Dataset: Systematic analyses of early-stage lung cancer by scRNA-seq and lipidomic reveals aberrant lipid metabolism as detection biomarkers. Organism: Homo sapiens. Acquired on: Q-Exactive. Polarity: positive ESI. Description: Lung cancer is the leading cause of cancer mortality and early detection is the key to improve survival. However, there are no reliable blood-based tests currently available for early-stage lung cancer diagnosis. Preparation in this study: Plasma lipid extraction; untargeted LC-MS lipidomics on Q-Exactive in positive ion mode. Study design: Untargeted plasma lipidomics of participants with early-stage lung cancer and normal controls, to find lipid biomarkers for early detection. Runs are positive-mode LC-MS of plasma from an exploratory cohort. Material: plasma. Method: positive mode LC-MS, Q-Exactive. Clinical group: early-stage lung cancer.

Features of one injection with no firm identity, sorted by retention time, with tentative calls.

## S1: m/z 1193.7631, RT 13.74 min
[86.0971] 715 [C5H12N+]
[88.1129] 10000 [C5H14N+]
[91.0549] 1345 [C7H7+]
[91.9307] 5918
[93.0705] 2469 [C7H9+]
[95.0863] 2642 [C7H11+]
[105.0703] 663 [C8H9+]
[107.0858] 804 [C8H11+]
[109.1020] 786 [C8H13+]
[114.1224] 641
[119.0861] 628 [C9H11+]
[121.1018] 937 [C9H13+]
[124.1222] 565
[130.8961] 607
[145.1022] 632 [C11H13+]
[147.1173] 701 [C11H15+]
[592.6580] 787
[757.4159] 693
[775.5656] 727
[1008.7515] 797 [C61H102NO10+]
[1120.6232] 795
[1158.6045] 764
[1175.6537] 860
Best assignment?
Tentative composition C64H109N2O18+. A better scan would help confirm this. (p = 0.72)

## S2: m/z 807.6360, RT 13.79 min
[57.0707] 406 [C4H9+]
[59.0613] 10000 [C2H7N2+]
[60.0816] 363
[67.0550] 546 [C5H7+]
[69.0707] 445 [C5H9+]
[71.0737] 389
[71.0864] 601 [C5H11+]
[79.0551] 302
[81.0707] 826 [C6H9+]
[83.0863] 290
[85.1020] 457 [C6H13+]
[86.0972] 4141 [C5H12N+]
[88.1129] 828 [C5H14N+]
[93.0703] 380
[95.0862] 790 [C7H11+]
[105.0704] 311
[107.0858] 321
[109.1017] 383
[119.0858] 370
[125.0002] 936
[145.1011] 312
[146.9822] 2585 [C2H5NaO4P+]
[159.1175] 302
[184.0739] 8315
[185.0769] 776
[277.2170] 294
[361.2745] 378
[367.3367] 1075
[385.3457] 970
[386.3503] 352
[624.5703] 2058
[625.5735] 420
[666.5897] 365
[748.5649] 919 [C42H80NNaO6P+ loss of C3H9N]
[749.5379] 376
[807.6436] 2362 [C45H89N2NaO6P+ (precursor)]
Best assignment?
C45H89N2NaO6P+; most likely C45H89N2O6P as [M+Na]+. No structure assigned. (p = 0.71)

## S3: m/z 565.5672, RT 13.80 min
[91.9292] 207
[281.2957] 2208 [C18H37N2+]
[282.2794] 10000 [C18H36NO+]
[283.2831] 1166
[299.3063] 1281 [C18H39N2O+]
[309.3271] 2539 [C20H41N2+]
[310.3107] 9756 [C20H40NO+]
[311.3144] 1462
[327.3373] 1069 [C20H43N2O+]
[565.5682] 4106 [C36H73N2O2+ (precursor)]
Best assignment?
Likely N-[2-(hexadecanoylamino)ethyl]octadecanamide, CCCCCCCCCCCCCCCCCC(=O)NCCNC(=O)CCCCCCCCCCCCCCC or a close isomer (C36H72N2O2, [M+H]+). Likely class: Fatty Acyls. (p = 0.73).
Ranked candidates for C36H72N2O2 [M+H]+: 0.73 N-[2-(hexadecanoylamino)ethyl]octadecanamide, CCCCCCCCCCCCCCCCCC(=O)NCCNC(=O)CCCCCCCCCCCCCCC | 0.27 not listed

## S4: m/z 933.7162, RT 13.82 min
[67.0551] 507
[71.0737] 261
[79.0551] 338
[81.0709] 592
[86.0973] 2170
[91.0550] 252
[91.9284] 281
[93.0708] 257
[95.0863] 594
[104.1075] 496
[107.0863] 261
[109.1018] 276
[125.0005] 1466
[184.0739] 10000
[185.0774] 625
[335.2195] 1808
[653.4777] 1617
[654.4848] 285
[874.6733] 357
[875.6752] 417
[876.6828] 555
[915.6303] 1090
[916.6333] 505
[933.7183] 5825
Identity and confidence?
Small ions: 95.0863 C7H11+, 86.0973 C5H12N+, 81.0709 C6H9+, 67.0551 C5H7+.

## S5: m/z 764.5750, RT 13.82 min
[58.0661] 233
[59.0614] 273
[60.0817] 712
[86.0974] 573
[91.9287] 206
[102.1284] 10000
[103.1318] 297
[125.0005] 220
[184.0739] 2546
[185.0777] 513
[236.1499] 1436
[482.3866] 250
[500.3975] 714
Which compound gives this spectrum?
Small ions: 102.1284 C6H16N+, 86.0974 C5H12N+, 60.0817 C3H10N+.

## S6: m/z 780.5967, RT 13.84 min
[55.0551] 782 [C4H7+]
[59.0613] 6748
[67.0551] 2759 [C5H7+]
[69.0708] 1528 [C5H9+]
[79.0550] 2502 [C6H7+]
[81.0707] 2888 [C6H9+]
[83.0862] 959 [C6H11+]
[86.0973] 2218 [C5H12N+]
[91.0550] 2913 [C7H7+]
[91.9319] 879
[93.0706] 2517 [C7H9+]
[95.0862] 2649 [C7H11+]
[97.0656] 806 [C6H9O+]
[105.0706] 1613 [C8H9+]
[107.0863] 1373 [C8H11+]
[109.1017] 1288 [C8H13+]
[116.1440] 1906 [C7H18N+]
[117.0706] 1087 [C9H9+]
[118.1232] 2369 [C6H16NO+]
[119.0860] 1466 [C9H11+]
[121.1017] 1401 [C9H13+]
[129.0552] 858 [C6H9O3+]
[133.1015] 1070 [C10H13+]
[135.1171] 828 [C10H15+]
[146.9821] 2573
[147.1172] 667 [C11H15+]
[184.0740] 1823 [C5H15NO4P+]
[203.1804] 775 [C15H23+]
[236.1500] 1014
[322.3473] 1671 [C22H44N+]
[361.2746] 10000 [C23H37O3+]
[362.2778] 1899
[420.3247] 5190 [C22H47NO4P+]
[421.3261] 1017
[598.5524] 770
[639.5759] 1091 [C43H75O3+]
Identity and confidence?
Tentative composition C45H83NO7P+. A better scan would help confirm this. (p = 0.76)

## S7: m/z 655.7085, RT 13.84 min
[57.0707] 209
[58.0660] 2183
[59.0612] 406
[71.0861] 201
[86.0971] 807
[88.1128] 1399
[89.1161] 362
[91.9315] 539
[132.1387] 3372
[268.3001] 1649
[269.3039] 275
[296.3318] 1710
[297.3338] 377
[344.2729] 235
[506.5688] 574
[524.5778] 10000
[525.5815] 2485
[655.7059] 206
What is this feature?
Small ions: 132.1387 C7H18NO+, 88.1128 C5H14N+, 86.0971 C5H12N+, 58.0660 C3H8N+.

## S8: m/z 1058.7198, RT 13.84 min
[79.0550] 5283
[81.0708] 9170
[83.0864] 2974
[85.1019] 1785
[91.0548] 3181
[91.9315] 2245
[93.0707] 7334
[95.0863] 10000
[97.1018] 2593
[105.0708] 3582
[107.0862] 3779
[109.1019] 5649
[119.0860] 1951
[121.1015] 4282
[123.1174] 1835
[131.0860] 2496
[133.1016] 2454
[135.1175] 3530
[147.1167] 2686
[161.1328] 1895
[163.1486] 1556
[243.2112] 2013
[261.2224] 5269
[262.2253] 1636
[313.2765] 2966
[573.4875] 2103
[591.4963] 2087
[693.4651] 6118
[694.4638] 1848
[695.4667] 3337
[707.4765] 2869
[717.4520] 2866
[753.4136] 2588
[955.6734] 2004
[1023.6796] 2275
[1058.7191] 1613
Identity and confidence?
Small ions: 163.1486 C12H19+, 161.1328 C12H17+, 135.1175 C10H15+, 133.1016 C10H13+, 131.0860 C10H11+, 123.1174 C9H15+, 121.1015 C9H13+, 119.0860 C9H11+, 109.1019 C8H13+, 107.0862 C8H11+, 105.0708 C8H9+, 97.1018 C7H13+, 95.0863 C7H11+, 93.0707 C7H9+, 91.0548 C7H7+, 85.1019 C6H13+, 83.0864 C6H11+, 81.0708 C6H9+, 79.0550 C6H7+. Commonly read as 91.0548 (benzyl or tropylium), though other structures fit.

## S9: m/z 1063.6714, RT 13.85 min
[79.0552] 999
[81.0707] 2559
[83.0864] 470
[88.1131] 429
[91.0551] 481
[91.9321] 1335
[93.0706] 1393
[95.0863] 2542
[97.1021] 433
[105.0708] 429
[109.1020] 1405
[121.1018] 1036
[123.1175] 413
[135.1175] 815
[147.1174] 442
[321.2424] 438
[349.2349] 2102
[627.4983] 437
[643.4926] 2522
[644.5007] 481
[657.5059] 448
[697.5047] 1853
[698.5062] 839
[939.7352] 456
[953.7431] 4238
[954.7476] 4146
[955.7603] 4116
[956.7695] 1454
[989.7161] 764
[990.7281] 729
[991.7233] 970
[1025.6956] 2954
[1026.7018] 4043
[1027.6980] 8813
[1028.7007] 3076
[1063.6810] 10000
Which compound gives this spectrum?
Neutral losses: HCl to 1027.6980. Small ions: 147.1174 C11H15+, 135.1175 C10H15+, 121.1018 C9H13+, 109.1020 C8H13+, 95.0863 C7H11+, 93.0706 C7H9+, 91.0551 C7H7+, 83.0864 C6H11+, 81.0707 C6H9+, 79.0552 C6H7+.

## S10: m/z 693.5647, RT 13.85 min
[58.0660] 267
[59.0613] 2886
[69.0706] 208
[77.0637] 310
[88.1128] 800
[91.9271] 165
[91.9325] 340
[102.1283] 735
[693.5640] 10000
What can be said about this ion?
Composition C40H78NaO7+; not identified further. Another ion of the same compound would help confirm this.

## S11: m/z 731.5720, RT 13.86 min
[57.0707] 656 [C4H9+]
[59.0613] 2351 [C2H7N2+]
[67.0551] 1680 [C5H7+]
[69.0708] 2178 [C5H9+]
[71.0864] 1752 [C5H11+]
[81.0707] 3289 [C6H9+]
[83.0863] 1888 [C6H11+]
[86.0972] 1602 [C5H12N+]
[91.9315] 1194
[93.0704] 1226 [C7H9+]
[95.0862] 3188 [C7H11+]
[97.1018] 1384 [C7H13+]
[99.0809] 847 [C6H11O+]
[105.0707] 905 [C8H9+]
[107.0862] 1260 [C8H11+]
[109.1019] 1635 [C8H13+]
[111.1172] 795 [C8H15+]
[121.1017] 1329 [C9H13+]
[125.0003] 755 [C2H6O4P+]
[133.1016] 662 [C10H13+]
[135.1174] 1097 [C10H15+]
[145.1016] 653 [C11H13+]
[147.1172] 986 [C11H15+]
[159.1172] 1514 [C12H15+]
[184.0739] 10000 [C5H15NO4P+]
[279.2327] 3325 [C18H31O2+]
[294.3160] 818 [C20H40N+]
[297.2431] 1622 [C18H33O3+]
[339.2899] 5874 [C21H39O3+]
[340.2927] 1783
[367.3370] 2690 [C27H43+]
[368.3392] 703
[392.2935] 2128 [C20H43NO4P+]
[393.2965] 911
[399.3636] 1432 [C28H47O+]
[403.3136] 2305 [C21H44N2O3P+]
What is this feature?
Likely the lipid SM 35:2;O3 (C40H79N2O7P, [M+H]+). A better scan would help confirm this. (p = 0.72)

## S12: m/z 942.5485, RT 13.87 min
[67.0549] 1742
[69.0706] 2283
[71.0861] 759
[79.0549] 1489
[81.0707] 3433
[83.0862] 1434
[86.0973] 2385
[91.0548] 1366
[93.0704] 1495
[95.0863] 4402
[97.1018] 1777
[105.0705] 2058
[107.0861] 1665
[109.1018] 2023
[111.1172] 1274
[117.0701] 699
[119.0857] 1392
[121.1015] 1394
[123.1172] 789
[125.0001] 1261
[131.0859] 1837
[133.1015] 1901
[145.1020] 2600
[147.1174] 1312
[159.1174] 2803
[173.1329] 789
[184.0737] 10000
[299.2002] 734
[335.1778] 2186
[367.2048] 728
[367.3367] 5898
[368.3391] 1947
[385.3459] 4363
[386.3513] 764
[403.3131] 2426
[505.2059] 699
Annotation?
Small ions: 173.1329 C13H17+, 159.1174 C12H15+, 147.1174 C11H15+, 145.1020 C11H13+, 133.1015 C10H13+, 131.0859 C10H11+, 123.1172 C9H15+, 121.1015 C9H13+, 119.0857 C9H11+, 117.0701 C9H9+, 111.1172 C8H15+, 109.1018 C8H13+, 107.0861 C8H11+, 105.0705 C8H9+, 97.1018 C7H13+, 95.0863 C7H11+, 93.0704 C7H9+, 91.0548 C7H7+, 86.0973 C5H12N+, 83.0862 C6H11+, 81.0707 C6H9+, 79.0549 C6H7+, 71.0861 C5H11+, 69.0706 C5H9+, 67.0549 C5H7+.

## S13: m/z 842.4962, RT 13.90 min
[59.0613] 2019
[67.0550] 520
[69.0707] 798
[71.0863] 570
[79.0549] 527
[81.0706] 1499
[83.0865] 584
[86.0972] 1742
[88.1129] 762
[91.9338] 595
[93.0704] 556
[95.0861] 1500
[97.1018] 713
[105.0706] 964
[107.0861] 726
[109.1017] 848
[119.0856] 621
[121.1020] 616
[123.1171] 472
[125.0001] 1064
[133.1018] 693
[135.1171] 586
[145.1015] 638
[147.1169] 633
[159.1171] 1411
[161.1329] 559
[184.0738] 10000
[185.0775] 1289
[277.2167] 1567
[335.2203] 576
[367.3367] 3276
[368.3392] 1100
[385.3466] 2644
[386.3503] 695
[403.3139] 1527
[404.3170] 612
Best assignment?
Small ions: 161.1329 C12H17+, 159.1171 C12H15+, 145.1015 C11H13+, 135.1171 C10H15+, 133.1018 C10H13+, 121.1020 C9H13+, 119.0856 C9H11+, 109.1017 C8H13+, 107.0861 C8H11+, 105.0706 C8H9+, 97.1018 C7H13+, 95.0861 C7H11+, 93.0704 C7H9+, 88.1129 C5H14N+, 86.0972 C5H12N+, 83.0865 C6H11+, 81.0706 C6H9+, 79.0549 C6H7+, 71.0863 C5H11+, 69.0707 C5H9+, 67.0550 C5H7+, 59.0613 C2H7N2+.

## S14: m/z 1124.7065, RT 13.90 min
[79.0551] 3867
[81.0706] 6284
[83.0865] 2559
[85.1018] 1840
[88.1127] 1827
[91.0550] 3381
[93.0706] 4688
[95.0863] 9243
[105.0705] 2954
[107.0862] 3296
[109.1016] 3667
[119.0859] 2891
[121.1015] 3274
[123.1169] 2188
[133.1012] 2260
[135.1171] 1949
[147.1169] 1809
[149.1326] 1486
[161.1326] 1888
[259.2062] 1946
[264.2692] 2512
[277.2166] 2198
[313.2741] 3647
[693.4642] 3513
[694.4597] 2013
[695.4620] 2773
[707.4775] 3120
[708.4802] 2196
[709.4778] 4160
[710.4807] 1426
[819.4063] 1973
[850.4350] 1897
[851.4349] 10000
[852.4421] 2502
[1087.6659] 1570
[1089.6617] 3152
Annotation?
Small ions: 135.1171 C10H15+, 123.1169 C9H15+, 121.1015 C9H13+, 119.0859 C9H11+, 109.1016 C8H13+, 107.0862 C8H11+, 105.0705 C8H9+, 95.0863 C7H11+, 93.0706 C7H9+, 91.0550 C7H7+, 88.1127 C5H14N+, 85.1018 C6H13+, 83.0865 C6H11+, 81.0706 C6H9+, 79.0551 C6H7+. Commonly read as 91.0550 (benzyl or tropylium), though other structures fit.

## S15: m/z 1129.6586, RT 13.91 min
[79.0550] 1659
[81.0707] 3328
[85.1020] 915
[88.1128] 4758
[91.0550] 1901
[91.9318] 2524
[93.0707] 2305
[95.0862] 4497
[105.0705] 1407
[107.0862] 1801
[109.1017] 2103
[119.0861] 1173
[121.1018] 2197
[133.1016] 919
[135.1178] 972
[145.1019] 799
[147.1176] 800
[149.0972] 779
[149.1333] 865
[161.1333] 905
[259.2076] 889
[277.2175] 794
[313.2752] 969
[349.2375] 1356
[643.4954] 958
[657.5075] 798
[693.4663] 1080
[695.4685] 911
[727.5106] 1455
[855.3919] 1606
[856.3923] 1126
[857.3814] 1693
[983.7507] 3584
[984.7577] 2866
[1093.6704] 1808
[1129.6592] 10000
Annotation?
Small ions: 161.1333 C12H17+, 149.1333 C11H17+, 147.1176 C11H15+, 145.1019 C11H13+, 135.1178 C10H15+, 133.1016 C10H13+, 121.1018 C9H13+, 119.0861 C9H11+, 109.1017 C8H13+, 107.0862 C8H11+, 105.0705 C8H9+, 95.0862 C7H11+, 93.0707 C7H9+, 91.0550 C7H7+, 88.1128 C5H14N+, 85.1020 C6H13+, 81.0707 C6H9+, 79.0550 C6H7+. Commonly read as 91.0550 (benzyl or tropylium), though other structures fit.
